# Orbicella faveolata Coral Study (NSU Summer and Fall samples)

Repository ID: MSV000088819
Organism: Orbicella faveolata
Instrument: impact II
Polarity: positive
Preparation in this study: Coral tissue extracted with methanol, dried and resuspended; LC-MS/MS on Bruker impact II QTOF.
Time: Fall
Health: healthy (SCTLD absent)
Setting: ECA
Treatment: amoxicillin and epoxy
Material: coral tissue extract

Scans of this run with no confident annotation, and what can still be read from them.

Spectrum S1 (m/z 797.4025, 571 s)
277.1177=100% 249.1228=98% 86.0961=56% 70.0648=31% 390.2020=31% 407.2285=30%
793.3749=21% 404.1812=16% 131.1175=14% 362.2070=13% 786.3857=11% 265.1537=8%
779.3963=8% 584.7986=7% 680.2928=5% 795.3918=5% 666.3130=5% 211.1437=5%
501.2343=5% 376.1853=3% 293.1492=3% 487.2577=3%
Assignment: Tentative composition C40H57N6O11+. Estimated probability 0.55.
Assigned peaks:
- 70.0648: C4H8N+
- 86.0961: C5H12N+
- 131.1175: C6H15N2O+
- 211.1437: C11H19N2O2+
- 249.1228: C13H17N2O3+
- 265.1537: C14H21N2O3+
- 277.1177: C14H17N2O4+
- 362.2070: C19H28N3O4+
- 390.2020: C20H28N3O5+
- 404.1812: C20H26N3O6+
- 666.3130: C34H44N5O9+
- 680.2928: C34H42N5O10+
- 779.3963: C40H55N6O10+ (H2O lost)

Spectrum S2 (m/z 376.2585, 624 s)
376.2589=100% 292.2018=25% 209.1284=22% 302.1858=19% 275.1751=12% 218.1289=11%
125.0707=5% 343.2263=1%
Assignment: [M+H]+ of C21H33N3O3; best candidate, uncertain: CC(C)(C)C(=O)Nc1cc(NC(=O)C(C)(C)C)cc(NC(=O)C(C)(C)C)c1. Likely class: Benzene and substituted derivatives. Estimated probability 0.68.
Structure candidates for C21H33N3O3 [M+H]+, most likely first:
- CC(C)(C)C(=O)Nc1cc(NC(=O)C(C)(C)C)cc(NC(=O)C(C)(C)C)c1, p=68%
- other, p=32%
Assigned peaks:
- 125.0707: C6H9N2O+
- 209.1284: C11H17N2O2+
- 218.1289: C12H16N3O+
- 275.1751: C16H23N2O2+
- 292.2018: C16H26N3O2+ (C5H8O lost)
- 302.1858: C17H24N3O2+ (C4H10O lost)
- 376.2589: C21H34N3O3+ precursor

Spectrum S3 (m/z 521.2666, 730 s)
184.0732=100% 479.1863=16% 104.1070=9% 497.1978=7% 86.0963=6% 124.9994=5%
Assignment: By mass alone: 104.1070 C5H14NO+, 86.0963 C5H12N+.

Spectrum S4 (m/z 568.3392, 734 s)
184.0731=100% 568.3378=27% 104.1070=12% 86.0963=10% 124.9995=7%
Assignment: Likely the lipid LPC 22:6 (C30H50NO7P, [M+H]+). Estimated probability 0.84.
Assigned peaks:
- 86.0963: C5H12N+
- 104.1070: C5H14NO+
- 124.9995: C2H6O4P+
- 568.3378: C30H51NO7P+ precursor

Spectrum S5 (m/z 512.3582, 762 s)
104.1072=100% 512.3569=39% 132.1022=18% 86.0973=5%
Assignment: Tentatively LDGCC 18:3, CCC=CCC=CCC=CCCCCCCCC(=O)OCC(O)COC(OCC[N+](C)(C)C)C(=O)[O-] or a related isomer (C28H49NO7, [M+H]+). A better scan would help confirm this. Estimated probability 0.69.
Structure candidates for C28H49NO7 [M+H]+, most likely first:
- LDGCC 18:3, CCC=CCC=CCC=CCCCCCCCC(=O)OCC(O)COC(OCC[N+](C)(C)C)C(=O)[O-], p=25%
- other, p=75%
Assigned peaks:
- 86.0973: C5H12N+
- 104.1072: C5H14NO+
- 132.1022: C6H14NO2+
- 512.3569: C28H50NO7+ precursor

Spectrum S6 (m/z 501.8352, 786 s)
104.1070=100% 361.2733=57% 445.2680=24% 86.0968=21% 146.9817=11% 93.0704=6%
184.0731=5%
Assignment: By mass alone: 104.1070 C5H14NO+, 93.0704 C7H9+, 86.0968 C5H12N+. Commonly read as 104.1070 (choline), though other structures fit.

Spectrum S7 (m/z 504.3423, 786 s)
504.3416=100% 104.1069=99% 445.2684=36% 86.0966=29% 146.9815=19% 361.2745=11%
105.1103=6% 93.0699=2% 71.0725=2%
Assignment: Tentatively the lipid LPC O-16:0 (C24H52NO6P, [M+Na]+). Estimated probability 0.59.
Assigned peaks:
- 86.0966: C5H12N+
- 104.1069: C5H14NO+
- 146.9815: C2H5NaO4P+
- 361.2745: C23H37O3+
- 445.2684: C21H43NaO6P+ (C3H9N lost)
- 504.3416: C24H52NNaO6P+ precursor

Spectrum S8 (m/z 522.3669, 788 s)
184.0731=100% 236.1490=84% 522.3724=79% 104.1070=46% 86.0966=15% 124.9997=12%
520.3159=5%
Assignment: By mass alone: 104.1070 C5H14NO+, 86.0966 C5H12N+. Commonly read as 104.1070 (choline), though other structures fit.

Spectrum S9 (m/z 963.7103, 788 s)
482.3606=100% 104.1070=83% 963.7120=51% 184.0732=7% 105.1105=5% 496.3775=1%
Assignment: Tentative composition C48H105N2O12P2+. Likely class: Glycerophospholipids. Estimated probability 0.89.
Assigned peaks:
- 104.1070: C5H14NO+
- 963.7120: C48H105N2O12P2+ precursor

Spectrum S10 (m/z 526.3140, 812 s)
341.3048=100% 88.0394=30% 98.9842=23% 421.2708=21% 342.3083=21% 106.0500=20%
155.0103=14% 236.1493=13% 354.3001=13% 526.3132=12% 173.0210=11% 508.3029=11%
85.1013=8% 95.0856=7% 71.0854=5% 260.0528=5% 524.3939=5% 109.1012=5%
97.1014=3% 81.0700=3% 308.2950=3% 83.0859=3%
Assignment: Tentatively the lipid LPS 18:0 (C24H48NO9P, [M+H]+). Estimated probability 0.67.
Assigned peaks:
- 71.0854: C5H11+
- 85.1013: C6H13+
- 88.0394: C3H6NO2+
- 95.0856: C7H11+
- 98.9842: H4O4P+
- 106.0500: C3H8NO3+
- 109.1012: C8H13+
- 155.0103: C3H8O5P+
- 173.0210: C3H10O6P+
- 236.1493: C10H22NO5+
- 260.0528: C6H15NO8P+
- 341.3048: C21H41O3+
- 354.3001: C21H40NO3+
- 421.2708: C21H42O6P+
- 508.3029: C24H47NO8P+ (H2O lost)
- 526.3132: C24H49NO9P+ precursor

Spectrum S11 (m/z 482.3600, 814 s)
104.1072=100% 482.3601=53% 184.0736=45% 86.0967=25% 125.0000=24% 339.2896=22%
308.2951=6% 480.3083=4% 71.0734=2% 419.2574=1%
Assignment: Likely the lipid LPC O-16:0 (C24H52NO6P, [M+H]+). Estimated probability 0.73.
Assigned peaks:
- 86.0967: C5H12N+
- 104.1072: C5H14NO+
- 125.0000: C2H6O4P+
- 339.2896: C21H39O3+
- 482.3601: C24H53NO6P+ precursor

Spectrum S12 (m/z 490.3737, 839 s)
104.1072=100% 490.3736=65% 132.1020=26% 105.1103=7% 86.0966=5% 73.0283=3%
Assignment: Likely LDGCC 16:0, CCCCCCCCCCCCCCCC(=O)OCC(O)COC(OCC[N+](C)(C)C)C(=O)[O-] or a close isomer (C26H51NO7, [M+H]+). Estimated probability 0.84.
Structure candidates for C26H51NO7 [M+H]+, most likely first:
- LDGCC 16:0, CCCCCCCCCCCCCCCC(=O)OCC(O)COC(OCC[N+](C)(C)C)C(=O)[O-], p=84%
- other, p=16%
Assigned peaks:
- 86.0966: C5H12N+
- 104.1072: C5H14NO+
- 132.1020: C6H14NO2+
- 490.3736: C26H52NO7+ precursor

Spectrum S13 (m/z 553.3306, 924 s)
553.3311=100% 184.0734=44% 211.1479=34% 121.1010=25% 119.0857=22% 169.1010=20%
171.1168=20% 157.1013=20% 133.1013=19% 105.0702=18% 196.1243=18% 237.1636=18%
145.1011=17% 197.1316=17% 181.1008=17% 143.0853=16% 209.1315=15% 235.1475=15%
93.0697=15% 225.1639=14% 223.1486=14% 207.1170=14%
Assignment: By mass alone: 171.1168 C13H15+, 169.1010 C13H13+, 157.1013 C12H13+, 145.1011 C11H13+, 143.0853 C11H11+, 133.1013 C10H13+, 121.1010 C9H13+, 119.0857 C9H11+, 105.0702 C8H9+, 93.0697 C7H9+.

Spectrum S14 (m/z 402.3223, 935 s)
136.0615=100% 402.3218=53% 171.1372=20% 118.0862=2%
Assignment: Likely formula C23H39N5O ([M+H]+, ion C23H40N5O+). A better scan would help confirm this. Estimated probability 0.77.
Structure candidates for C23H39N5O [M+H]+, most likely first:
- CCCCCCCCCCCCCCCCCC(=O)Nc1ncnc2nc[nH]c12 (in silico), p=15%
- other, p=85%
Assigned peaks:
- 136.0615: C5H6N5+
- 402.3218: C23H40N5O+ precursor

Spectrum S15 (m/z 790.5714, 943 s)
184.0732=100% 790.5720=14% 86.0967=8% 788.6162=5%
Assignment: Likely formula C46H80NO7P ([M+H]+, ion C46H81NO7P+). Likely class: Glycerophospholipids. Estimated probability 0.77.
Assigned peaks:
- 86.0967: C5H12N+
- 790.5720: C46H81NO7P+ precursor

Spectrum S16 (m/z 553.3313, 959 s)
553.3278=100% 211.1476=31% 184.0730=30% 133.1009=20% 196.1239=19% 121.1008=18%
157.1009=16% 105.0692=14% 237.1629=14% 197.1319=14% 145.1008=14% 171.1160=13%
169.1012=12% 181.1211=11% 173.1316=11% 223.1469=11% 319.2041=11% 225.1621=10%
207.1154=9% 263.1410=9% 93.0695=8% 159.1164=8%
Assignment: By mass alone: 169.1012 C13H13+, 159.1164 C12H15+, 157.1009 C12H13+, 145.1008 C11H13+, 133.1009 C10H13+, 121.1008 C9H13+, 105.0692 C8H9+, 93.0695 C7H9+.

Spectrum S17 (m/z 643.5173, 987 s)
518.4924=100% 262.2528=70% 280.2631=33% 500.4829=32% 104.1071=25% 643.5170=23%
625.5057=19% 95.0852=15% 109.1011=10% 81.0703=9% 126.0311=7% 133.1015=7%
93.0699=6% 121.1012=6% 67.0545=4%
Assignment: Likely formula C36H71N2O5P ([M+H]+, ion C36H72N2O5P+). Estimated probability 0.72.
Structure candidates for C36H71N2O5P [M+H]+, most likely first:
- CCCCCCCCCC=CCCC=CC(O)C(COP(=O)(O)CCN)NC(=O)CCCCCCCCCCCCCCC, p=57%
- other, p=43%
Assigned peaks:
- 67.0545: C5H7+
- 81.0703: C6H9+
- 93.0699: C7H9+
- 95.0852: C7H11+
- 104.1071: C5H14NO+
- 109.1011: C8H13+
- 121.1012: C9H13+
- 126.0311: C2H9NO3P+
- 133.1015: C10H13+
- 262.2528: C18H32N+
- 280.2631: C18H34NO+
- 500.4829: C34H62NO+
- 518.4924: C34H64NO2+
- 625.5057: C36H70N2O4P+ (H2O lost)
- 643.5170: C36H72N2O5P+ precursor

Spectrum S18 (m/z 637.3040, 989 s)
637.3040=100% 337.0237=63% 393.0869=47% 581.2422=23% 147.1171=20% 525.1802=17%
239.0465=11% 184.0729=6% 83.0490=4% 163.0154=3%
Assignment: [M+H]+ of C33H50O8P2; best candidate, uncertain: CC(C)(C)c1ccc(OP2(=O)OCC3(CO2)COP(=O)(Oc2ccc(C(C)(C)C)cc2C(C)(C)C)OC3)c(C(C)(C)C)c1. Estimated probability 0.63.
Structure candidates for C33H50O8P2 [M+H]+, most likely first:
- CC(C)(C)c1ccc(OP2(=O)OCC3(CO2)COP(=O)(Oc2ccc(C(C)(C)C)cc2C(C)(C)C)OC3)c(C(C)(C)C)c1, p=63%
- other, p=37%
Assigned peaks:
- 83.0490: C5H7O+
- 147.1171: C11H15+
- 163.0154: C5H8O4P+
- 239.0465: C11H12O4P+
- 337.0237: C11H15O8P2+
- 393.0869: C15H23O8P2+
- 525.1802: C25H35O8P2+
- 581.2422: C29H43O8P2+ (C4H8 lost)
- 637.3040: C33H51O8P2+ precursor

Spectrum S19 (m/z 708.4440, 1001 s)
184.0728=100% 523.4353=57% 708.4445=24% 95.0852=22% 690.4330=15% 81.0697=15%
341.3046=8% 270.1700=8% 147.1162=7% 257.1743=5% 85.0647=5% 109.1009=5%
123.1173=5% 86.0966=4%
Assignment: Tentatively the lipid PS 29:1;O (C35H66NO11P, [M+H]+). Estimated probability 0.88.
Assigned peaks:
- 81.0697: C6H9+
- 85.0647: C5H9O+
- 86.0966: C5H12N+
- 95.0852: C7H11+
- 109.1009: C8H13+
- 123.1173: C9H15+
- 147.1162: C11H15+
- 257.1743: C14H25O4+
- 270.1700: C14H24NO4+
- 341.3046: C21H41O3+
- 523.4353: C32H59O5+
- 690.4330: C35H65NO10P+ (H2O lost)
- 708.4445: C35H67NO11P+ precursor

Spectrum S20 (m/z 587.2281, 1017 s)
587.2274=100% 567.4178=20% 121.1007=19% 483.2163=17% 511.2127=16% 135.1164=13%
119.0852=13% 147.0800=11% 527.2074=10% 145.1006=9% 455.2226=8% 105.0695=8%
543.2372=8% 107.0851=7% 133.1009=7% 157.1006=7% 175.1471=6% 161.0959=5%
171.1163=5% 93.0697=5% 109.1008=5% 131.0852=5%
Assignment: Precursor loses CO2 to 543.2372, C2H4O2 to 527.2074. By mass alone: 171.1163 C13H15+, 157.1006 C12H13+, 145.1006 C11H13+, 135.1164 C10H15+, 133.1009 C10H13+, 131.0852 C10H11+, 121.1007 C9H13+, 119.0852 C9H11+, 109.1008 C8H13+, 107.0851 C8H11+, 105.0695 C8H9+, 93.0697 C7H9+.

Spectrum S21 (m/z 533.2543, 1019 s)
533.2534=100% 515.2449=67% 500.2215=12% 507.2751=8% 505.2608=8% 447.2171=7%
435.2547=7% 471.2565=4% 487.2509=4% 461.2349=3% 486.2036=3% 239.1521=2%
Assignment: Likely formula C33H32N4O3 ([M+H]+, ion C33H33N4O3+). Likely class: Tetrapyrroles and derivatives. A better scan would help confirm this. Estimated probability 0.75.
Assigned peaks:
- 435.2547: C29H31N4+ (C4H2O3 lost)
- 447.2171: C29H27N4O+ (C4H6O2 lost)
- 461.2349: C30H29N4O+ (C3H4O2 lost)
- 471.2565: C32H31N4+ (CH2O3 lost)
- 487.2509: C32H31N4O+ (CH2O2 lost)
- 500.2215: C32H28N4O2+•
- 505.2608: C32H33N4O2+ (CO lost)
- 515.2449: C33H31N4O2+ (H2O lost)
- 533.2534: C33H33N4O3+ precursor

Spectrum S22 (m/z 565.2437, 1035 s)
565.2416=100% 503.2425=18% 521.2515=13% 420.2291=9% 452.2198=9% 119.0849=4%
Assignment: By mass alone: 119.0849 C9H11+. Ranked ion formulas (unconfirmed): C32H37O9+ (100% of fragment height).
